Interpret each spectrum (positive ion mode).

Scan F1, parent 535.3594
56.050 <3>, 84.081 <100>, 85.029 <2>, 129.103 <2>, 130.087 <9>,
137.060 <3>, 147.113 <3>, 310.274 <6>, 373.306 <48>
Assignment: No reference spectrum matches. Ranked ion formulas (unconfirmed): C26H51N2O9+ (score 0.53, explains 79%). Under C26H51N2O9+: assigned ions: 373.306 C20H41N2O4+, 310.274 C19H36NO2+, 130.087 C6H12NO2+, 84.081 C5H10N+. Losses from the precursor: C6H10O5 to 373.306. CE 27.5.

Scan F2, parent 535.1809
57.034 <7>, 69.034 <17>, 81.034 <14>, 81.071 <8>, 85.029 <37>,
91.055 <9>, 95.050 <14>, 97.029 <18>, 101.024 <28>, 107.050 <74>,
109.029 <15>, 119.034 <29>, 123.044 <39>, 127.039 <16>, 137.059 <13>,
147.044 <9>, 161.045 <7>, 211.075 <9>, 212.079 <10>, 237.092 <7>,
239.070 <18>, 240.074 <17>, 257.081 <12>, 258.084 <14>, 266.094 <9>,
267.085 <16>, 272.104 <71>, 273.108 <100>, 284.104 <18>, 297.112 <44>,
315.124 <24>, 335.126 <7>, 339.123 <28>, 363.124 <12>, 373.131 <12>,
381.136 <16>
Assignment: Ion formula probably C26H31O12+. Estimated probability 0.80. CE 27.5.
Assigned peaks: 57.034 C3H5O+; 69.034 C4H5O+; 81.034 C5H5O+; 81.071 C6H9+; 85.029 C4H5O2+; 91.055 C7H7+; 95.050 C6H7O+; 97.029 C5H5O2+; 101.024 C4H5O3+; 107.050 C7H7O+; 109.029 C6H5O2+; 119.034 C4H7O4+; 123.044 C7H7O2+; 127.039 C6H7O3+; 137.059 C8H9O2+; 147.044 C9H7O2+; 161.045 C6H9O5+; 211.075 C14H11O2+; 237.092 C16H13O2+; 239.070 C15H11O3+; 257.081 C15H13O4+; 272.104 C16H16O4+•; 284.104 C17H16O4+•; 297.112 C18H17O4+; 315.124 C18H19O5+; 339.123 C20H19O5+

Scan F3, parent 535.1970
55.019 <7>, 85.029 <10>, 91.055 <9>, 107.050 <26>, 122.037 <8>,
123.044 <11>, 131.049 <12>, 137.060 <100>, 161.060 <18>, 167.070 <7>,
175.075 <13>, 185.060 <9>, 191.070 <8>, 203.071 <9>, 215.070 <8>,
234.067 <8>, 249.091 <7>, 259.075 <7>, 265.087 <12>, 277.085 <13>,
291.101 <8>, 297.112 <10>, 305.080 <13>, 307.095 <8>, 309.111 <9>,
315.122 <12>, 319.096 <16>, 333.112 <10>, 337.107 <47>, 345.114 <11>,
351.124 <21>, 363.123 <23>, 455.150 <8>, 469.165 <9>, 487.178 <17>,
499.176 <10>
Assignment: [M+H]+ of C30H30O9; a weak lead is COc1cc(C2Oc3c(OC)cc(C4Oc5c(OC)cc(C=CC=O)cc5C4CO)cc3C2CO)ccc1O or something close to it. Estimated probability 0.50. CE 27.5.
Ranked candidates for C30H30O9 [M+H]+: 0.37 COc1cc(C2Oc3c(OC)cc(C4Oc5c(OC)cc(C=CC=O)cc5C4CO)cc3C2CO)ccc1O; 0.63 other
Assigned peaks: 55.019 C3H3O+; 85.029 C4H5O2+; 91.055 C7H7+; 107.050 C7H7O+; 123.044 C7H7O2+; 131.049 C9H7O+; 137.060 C8H9O2+; 161.060 C10H9O2+; 167.070 C9H11O3+; 175.075 C11H11O2+; 185.060 C12H9O2+; 191.070 C11H11O3+; 203.071 C12H11O3+; 215.070 C13H11O3+; 249.091 C17H13O2+; 259.075 C18H11O2+; 265.087 C17H13O3+; 297.112 C18H17O4+; 333.112 C21H17O4+; 337.107 C20H17O5+; 351.124 C21H19O5+; 363.123 C22H19O5+; 455.150 C28H23O6+; 469.165 C29H25O6+; 487.178 C29H27O7+; 499.176 C30H27O7+

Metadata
Source given for the study: Arundina graminifolia
Acquired on: Q Exactive
Project: Reference metabolome of Arundina graminifolia, several tissues, redundant spectra removed
